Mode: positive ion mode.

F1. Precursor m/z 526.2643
>50%: 163.0752 [C10H11O2+]
10-50%: 121.1013 [C9H13+]; 233.1169 [C14H17O3+]
<10%: 79.0547; 81.0704; 83.0860; 91.0546; 93.0703; 97.0651 [C6H9O+]; 105.0701; 107.0859; 119.0857 [C9H11+]; 123.1169; 135.0804; 137.0597 [C8H9O2+]; 149.0960 [C10H13O+]; 157.1585; 167.1066 [C10H15O2+]; 181.0857; 215.1065; 311.1663; 329.1754
What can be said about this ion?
Ion formula probably C26H40NO10+. RT = 4.0 min

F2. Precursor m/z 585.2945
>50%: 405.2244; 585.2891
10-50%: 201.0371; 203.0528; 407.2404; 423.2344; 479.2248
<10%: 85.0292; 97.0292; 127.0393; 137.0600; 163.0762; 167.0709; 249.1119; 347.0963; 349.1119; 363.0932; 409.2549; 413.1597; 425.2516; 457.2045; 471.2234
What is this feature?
Low-mass fragments fit 137.0600 C8H9O2+, 97.0292 C5H5O2+. RT = 4.0 min

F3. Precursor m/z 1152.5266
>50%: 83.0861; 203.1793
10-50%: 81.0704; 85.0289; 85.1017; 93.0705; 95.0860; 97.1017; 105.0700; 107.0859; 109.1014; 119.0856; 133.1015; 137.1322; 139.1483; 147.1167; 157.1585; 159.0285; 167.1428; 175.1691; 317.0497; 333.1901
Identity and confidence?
Low-mass fragments fit 147.1167 C11H15+, 139.1483 C10H19+, 137.1322 C10H17+, 133.1015 C10H13+, 119.0856 C9H11+, 109.1014 C8H13+, 107.0859 C8H11+, 105.0700 C8H9+, 97.1017 C7H13+, 95.0860 C7H11+, 93.0705 C7H9+, 85.1017 C6H13+, 85.0289 C4H5O2+, 83.0861 C6H11+, 81.0704 C6H9+. RT = 4.0 min

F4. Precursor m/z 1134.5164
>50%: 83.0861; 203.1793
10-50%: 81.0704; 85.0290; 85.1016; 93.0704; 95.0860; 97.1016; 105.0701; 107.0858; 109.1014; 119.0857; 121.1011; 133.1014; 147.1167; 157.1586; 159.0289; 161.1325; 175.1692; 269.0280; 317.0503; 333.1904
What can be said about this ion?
Low-mass fragments fit 161.1325 C12H17+, 157.1586 C10H21O+, 147.1167 C11H15+, 133.1014 C10H13+, 121.1011 C9H13+, 119.0857 C9H11+, 109.1014 C8H13+, 107.0858 C8H11+, 105.0701 C8H9+, 97.1016 C7H13+, 95.0860 C7H11+, 93.0704 C7H9+, 85.1016 C6H13+, 85.0290 C4H5O2+, 83.0861 C6H11+, 81.0704 C6H9+. RT = 4.1 min

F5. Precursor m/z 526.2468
>50%: 83.0861 [C6H11+]
10-50%: 81.0704 [C6H9+]; 85.0289 [C4H5O2+]; 97.0288 [C5H5O2+]; 97.1016 [C7H13+]; 113.0235 [C5H5O3+]; 131.0340 [C5H7O4+]; 137.1325 [C10H17+]; 157.1586 [C10H21O+]; 159.0287 [C6H7O5+]; 271.0446 [C11H11O8+]; 289.0531; 290.0560; 317.0499
<10%: 95.0132 [C5H3O2+]; 103.0393 [C4H7O3+]; 141.0182 [C6H5O4+]; 175.1691 [C10H23O2+]; 243.0497 [C10H11O7+]; 253.0341 [C11H9O7+]; 299.0392; 482.2434
Annotation?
Likely formula C22H36O13 ([M+NH4]+, ion C22H40NO13+). A better scan would help confirm this. RT = 3.8 min

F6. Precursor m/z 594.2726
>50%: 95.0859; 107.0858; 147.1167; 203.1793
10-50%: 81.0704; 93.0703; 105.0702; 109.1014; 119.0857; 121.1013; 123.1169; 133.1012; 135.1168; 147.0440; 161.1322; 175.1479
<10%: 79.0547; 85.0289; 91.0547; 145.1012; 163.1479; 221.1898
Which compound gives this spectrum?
Ranked ion formulas (unconfirmed): C30H44NO9S+ (score 0.67, explains 100%). Assuming C30H44NO9S+: main product ions: 203.1793 C15H23+, 175.1479 C13H19+, 163.1479 C12H19+, 161.1322 C12H17+, 147.1167 C11H15+, 147.0440 C9H7O2+, 135.1168 C10H15+, 133.1012 C10H13+, 123.1169 C9H15+, 121.1013 C9H13+, 119.0857 C9H11+, 109.1014 C8H13+, 107.0858 C8H11+, 105.0702 C8H9+, 95.0859 C7H11+, 93.0703 C7H9+, 91.0547 C7H7+, 85.0289 C4H5O2+, 81.0704 C6H9+, 79.0547 C6H7+. RT = 4.0 min

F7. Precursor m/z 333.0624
>50%: 333.0625 [precursor]
10-50%: 83.0861 [C6H11+]; 85.0289 [C4H5O2+]
<10%: 81.0704 [C6H9+]; 85.1018; 93.0702; 95.0858 [C7H11+]; 97.1016; 103.0394 [C4H7O3+]; 107.0861; 113.0234; 123.1170; 131.0338; 137.0599 [C8H9O2+]; 139.1479; 153.1276; 157.1585; 159.0289; 167.0701 [C9H11O3+]; 167.1429; 177.0394 [C5H6N4NaO2+]; 288.0997
Best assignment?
[M+Na]+ of C12H14N4O4S, probably Sulfadimethoxine, COc1cc(NS(=O)(=O)c2ccc(N)cc2)nc(OC)n1. This ion alone may not settle the call. RT = 4.1 min

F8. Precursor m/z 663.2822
>50%: 663.2823 [precursor]
10-50%: 261.1821 [C15H26NaO2+]; 437.2140 [C21H34NaO8+]; 439.2299 [C21H36NaO8+]; 453.2461 [C22H38NaO8+]; 455.2246 [C21H36NaO9+]; 469.2401 [C22H38NaO9+]
<10%: 151.0002 [C5H4NaO4+]; 155.0313 [C5H8NaO4+]; 181.0104 [C6H6NaO5+]; 199.0213 [C6H8NaO6+]; 233.0266 [C6H10NaO8+]; 235.0421 [C6H12NaO8+]; 243.1718 [C15H24NaO+]; 245.1873 [C15H26NaO+]; 401.1927; 403.2088 [C21H32NaO6+]; 419.2038 [C21H32NaO7+]; 451.2299 [C22H36NaO8+]; 613.2469; 631.2557; 645.2720 [C28H46NaO15+]
Annotation?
Ion formula probably C28H48NaO16+. This ion alone may not settle the call. RT = 3.8 min

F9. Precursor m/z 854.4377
>50%: 193.1222 [C12H17O2+]; 211.1328 [C12H19O3+]; 267.1587 [C15H23O4+]; 285.1695 [C15H25O5+]; 459.2739 [C27H39O6+]; 495.2948 [C27H43O8+]
10-50%: 81.0340 [C5H5O+]; 83.0860 [C6H11+]; 85.0289 [C4H5O2+]; 91.0547 [C7H7+]; 95.0495 [C6H7O+]; 105.0701 [C8H9+]; 111.0808 [C7H11O+]; 119.0857 [C9H11+]; 133.1007 [C10H13+]; 147.1170 [C11H15+]; 157.1007 [C12H13+]; 175.1113 [C12H15O+]; 385.2403 [C27H31NO+•]; 477.2850 [C27H41O7+]
<10%: 81.0706 [C6H9+]; 107.0860 [C8H11+]
Best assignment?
Ion formula probably C39H68NO19+. RT = 4.0 min

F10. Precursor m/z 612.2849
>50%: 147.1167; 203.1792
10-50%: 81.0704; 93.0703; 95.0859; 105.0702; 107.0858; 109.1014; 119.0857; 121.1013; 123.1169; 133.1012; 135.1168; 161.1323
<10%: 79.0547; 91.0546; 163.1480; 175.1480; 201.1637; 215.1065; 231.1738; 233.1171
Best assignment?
Ranked ion formulas (unconfirmed): C26H46NO15+ (score 0.83, explains 98%). Top candidate: [M+NH4]+ of C26H42O15. Assuming C26H46NO15+: assigned ions: 203.1792 C15H23+, 175.1480 C13H19+, 163.1480 C12H19+, 161.1323 C12H17+, 147.1167 C11H15+, 135.1168 C10H15+, 133.1012 C10H13+, 123.1169 C9H15+, 121.1013 C9H13+, 119.0857 C9H11+, 109.1014 C8H13+, 107.0858 C8H11+, 105.0702 C8H9+, 95.0859 C7H11+, 93.0703 C7H9+, 91.0546 C7H7+, 81.0704 C6H9+, 79.0547 C6H7+. RT = 4.0 min

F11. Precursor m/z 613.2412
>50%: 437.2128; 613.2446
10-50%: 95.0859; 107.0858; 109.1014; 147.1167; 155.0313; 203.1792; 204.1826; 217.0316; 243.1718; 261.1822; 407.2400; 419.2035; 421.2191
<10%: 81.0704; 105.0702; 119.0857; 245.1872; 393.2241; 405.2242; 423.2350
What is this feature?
Low-mass fragments fit 147.1167 C11H15+, 119.0857 C9H11+, 109.1014 C8H13+, 107.0858 C8H11+, 105.0702 C8H9+, 95.0859 C7H11+, 81.0704 C6H9+. Ranked ion formulas (unconfirmed): C34H38NaO9+ (score 0.14, explains 94%). RT = 3.8 min

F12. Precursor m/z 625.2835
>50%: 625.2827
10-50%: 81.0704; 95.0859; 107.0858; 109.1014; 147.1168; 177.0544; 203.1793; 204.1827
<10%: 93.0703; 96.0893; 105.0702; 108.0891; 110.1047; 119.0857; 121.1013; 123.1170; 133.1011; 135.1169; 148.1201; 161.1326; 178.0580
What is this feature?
Low-mass fragments fit 161.1326 C12H17+, 147.1168 C11H15+, 135.1169 C10H15+, 133.1011 C10H13+, 123.1170 C9H15+, 121.1013 C9H13+, 119.0857 C9H11+, 109.1014 C8H13+, 107.0858 C8H11+, 105.0702 C8H9+, 95.0859 C7H11+, 93.0703 C7H9+, 81.0704 C6H9+. RT = 4.1 min

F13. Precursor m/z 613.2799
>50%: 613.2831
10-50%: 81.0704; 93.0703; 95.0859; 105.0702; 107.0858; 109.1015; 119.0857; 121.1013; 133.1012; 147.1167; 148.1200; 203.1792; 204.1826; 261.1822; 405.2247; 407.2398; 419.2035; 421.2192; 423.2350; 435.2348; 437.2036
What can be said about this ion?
Low-mass fragments fit 147.1167 C11H15+, 133.1012 C10H13+, 121.1013 C9H13+, 119.0857 C9H11+, 109.1015 C8H13+, 107.0858 C8H11+, 105.0702 C8H9+, 95.0859 C7H11+, 93.0703 C7H9+, 81.0704 C6H9+. RT = 4.0 min

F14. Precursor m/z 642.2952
>50%: 95.0859 [C7H11+]; 109.1014 [C8H13+]; 203.1793 [C15H23+]
10-50%: 81.0704 [C6H9+]; 93.0703 [C7H9+]; 105.0702 [C8H9+]; 107.0858 [C8H11+]; 119.0857 [C9H11+]; 121.1013 [C9H13+]; 123.1169 [C9H15+]; 133.1012 [C10H13+]; 135.1168 [C10H15+]; 147.1167 [C11H15+]; 161.1324 [C12H17+]
<10%: 79.0548 [C6H7+]; 91.0546 [C7H7+]; 119.0341 [C4H7O4+]; 125.0961 [C8H13O+]; 149.1324 [C11H17+]; 163.1481 [C12H19+]; 175.1480 [C13H19+]; 205.1954 [C15H25+]
Best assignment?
Likely formula C27H44O16 ([M+NH4]+, ion C27H48NO16+). RT = 4.0 min

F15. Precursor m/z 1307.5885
>50%: 83.0497 [C5H7O+]; 85.0289 [C4H5O2+]; 111.0443 [C6H7O2+]; 187.1480 [C14H19+]; 215.0548 [C9H11O6+]
10-50%: 95.0495 [C6H7O+]; 95.0859 [C7H11+]; 97.0288 [C5H5O2+]; 129.0547 [C6H9O3+]; 145.1011 [C11H13+]; 199.1479 [C15H19+]; 201.1636 [C15H21+]; 203.1428 [C14H19O+]; 233.0652 [C9H13O7+]; 403.3001 [C29H39O+]; 405.3151 [C29H41O+]; 421.3103 [C29H41O2+]; 423.3267 [C29H43O2+]; 437.3049 [C29H41O3+]; 449.3043 [C30H41O3+]; 467.3150 [C30H43O4+]; 485.3252
What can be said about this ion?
Tentatively CC(=O)OC1C(C)OC(OC(=O)C23CCC(C)(C)CC2C2=CCC4C5(C)CC(O)C(OC6OC(C(=O)O)C(O)C(OC7OCC(O)C(O)C7O)C6O)C(C)(C(=O)O)C5CCC4(C)C2(C)CC3)C(OC2OC(C)C(OC3OC(CO)C(O)C(O)C3O)C(O)C2O)C1O or a related isomer (C61H94O30, [M+H]+). RT = 3.9 min

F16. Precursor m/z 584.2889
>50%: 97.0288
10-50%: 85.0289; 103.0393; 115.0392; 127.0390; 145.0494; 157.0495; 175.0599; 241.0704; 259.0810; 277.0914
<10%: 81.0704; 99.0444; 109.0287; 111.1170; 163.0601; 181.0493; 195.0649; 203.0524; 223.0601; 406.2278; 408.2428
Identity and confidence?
Ranked ion formulas (unconfirmed): C29H46NO9S+ (score 0.53, explains 100%). Assuming C29H46NO9S+: fragment formulas: 406.2278 C19H36NO6S+, 277.0914 C11H17O8+, 259.0810 C11H15O7+, 241.0704 C11H13O6+, 223.0601 C11H11O5+, 175.0599 C7H11O5+, 163.0601 C6H11O5+, 157.0495 C7H9O4+, 145.0494 C6H9O4+, 127.0390 C6H7O3+, 115.0392 C5H7O3+, 111.1170 C8H15+, 103.0393 C4H7O3+, 99.0444 C5H7O2+, 97.0288 C5H5O2+, 85.0289 C4H5O2+. RT = 3.9 min

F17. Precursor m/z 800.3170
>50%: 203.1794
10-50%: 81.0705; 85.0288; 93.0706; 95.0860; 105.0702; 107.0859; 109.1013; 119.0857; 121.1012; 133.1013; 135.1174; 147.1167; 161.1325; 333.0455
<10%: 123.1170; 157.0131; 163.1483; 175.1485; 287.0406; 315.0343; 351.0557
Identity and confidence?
Low-mass fragments fit 163.1483 C12H19+, 161.1325 C12H17+, 147.1167 C11H15+, 135.1174 C10H15+, 133.1013 C10H13+, 123.1170 C9H15+, 121.1012 C9H13+, 119.0857 C9H11+, 109.1013 C8H13+, 107.0859 C8H11+, 105.0702 C8H9+, 95.0860 C7H11+, 93.0706 C7H9+, 85.0288 C4H5O2+, 81.0705 C6H9+. RT = 3.8 min

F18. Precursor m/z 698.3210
>50%: 147.1168 [C11H15+]; 203.1793 [C15H23+]
10-50%: 81.0704 [C6H9+]; 85.0289 [C4H5O2+]; 93.0703 [C7H9+]; 95.0860 [C7H11+]; 97.0288 [C5H5O2+]; 105.0703 [C8H9+]; 107.0859 [C8H11+]; 109.1015 [C8H13+]; 119.0857 [C9H11+]; 121.1013 [C9H13+]; 127.0390 [C6H7O3+]; 133.1012 [C10H13+]; 135.1169 [C10H15+]; 145.0495 [C6H9O4+]; 161.1324 [C12H17+]; 231.0498 [C9H11O7+]
<10%: 109.0288 [C6H5O2+]; 123.1170 [C9H15+]; 163.1482 [C12H19+]; 175.1481 [C13H19+]
Which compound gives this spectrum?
Likely formula C30H48O17 ([M+NH4]+, ion C30H52NO17+). RT = 3.8 min

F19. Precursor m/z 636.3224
>50%: 95.0859 [C7H11+]; 107.0858 [C8H11+]; 147.1167 [C11H15+]; 203.1792 [C15H23+]
10-50%: 81.0704 [C6H9+]; 93.0703 [C7H9+]; 105.0702 [C8H9+]; 109.1014 [C8H13+]; 119.0857 [C9H11+]; 121.1013 [C9H13+]; 123.1169 [C9H15+]; 133.1011 [C10H13+]; 135.1167 [C10H15+]; 161.1323 [C12H17+]; 163.1480 [C12H19+]; 173.0443 [C7H9O5+]; 175.1479 [C13H19+]
<10%: 79.0547 [C6H7+]; 85.0288 [C4H5O2+]; 91.0547 [C7H7+]; 141.0180 [C6H5O4+]; 428.2636 [C22H38NO7+]
Best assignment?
Likely formula C29H46O14 ([M+NH4]+, ion C29H50NO14+). RT = 4.0 min

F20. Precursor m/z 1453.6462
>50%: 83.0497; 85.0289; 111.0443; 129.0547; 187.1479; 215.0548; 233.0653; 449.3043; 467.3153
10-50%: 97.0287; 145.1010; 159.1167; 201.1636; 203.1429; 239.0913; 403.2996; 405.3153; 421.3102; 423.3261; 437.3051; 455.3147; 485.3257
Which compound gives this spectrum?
Low-mass fragments fit 159.1167 C12H15+, 145.1010 C11H13+, 129.0547 C6H9O3+, 111.0443 C6H7O2+, 97.0287 C5H5O2+, 85.0289 C4H5O2+, 83.0497 C5H7O+. RT = 3.9 min

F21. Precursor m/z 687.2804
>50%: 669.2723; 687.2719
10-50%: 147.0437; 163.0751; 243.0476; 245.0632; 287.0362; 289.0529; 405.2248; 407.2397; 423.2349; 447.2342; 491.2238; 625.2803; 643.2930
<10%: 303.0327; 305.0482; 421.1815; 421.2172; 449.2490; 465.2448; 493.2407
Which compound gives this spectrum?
Losses from the precursor: H2O to 669.2723, CO2 to 643.2930. RT = 3.8 min

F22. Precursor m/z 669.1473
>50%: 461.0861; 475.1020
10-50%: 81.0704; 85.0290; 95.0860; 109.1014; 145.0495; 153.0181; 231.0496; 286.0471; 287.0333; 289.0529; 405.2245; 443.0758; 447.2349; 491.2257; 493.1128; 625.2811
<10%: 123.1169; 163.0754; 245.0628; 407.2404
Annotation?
Low-mass fragments fit 123.1169 C9H15+, 109.1014 C8H13+, 95.0860 C7H11+, 85.0290 C4H5O2+, 81.0704 C6H9+. RT = 4.0 min

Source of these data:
Organism or sample type: Stachytarpheta cayennensis
Acquired on: Q Exactive
Method: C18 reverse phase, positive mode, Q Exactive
Material: plant
Latitude and longitude as deposited: 21.63 N, 158.04 W
Extract: methanol-water (4:1)
Study: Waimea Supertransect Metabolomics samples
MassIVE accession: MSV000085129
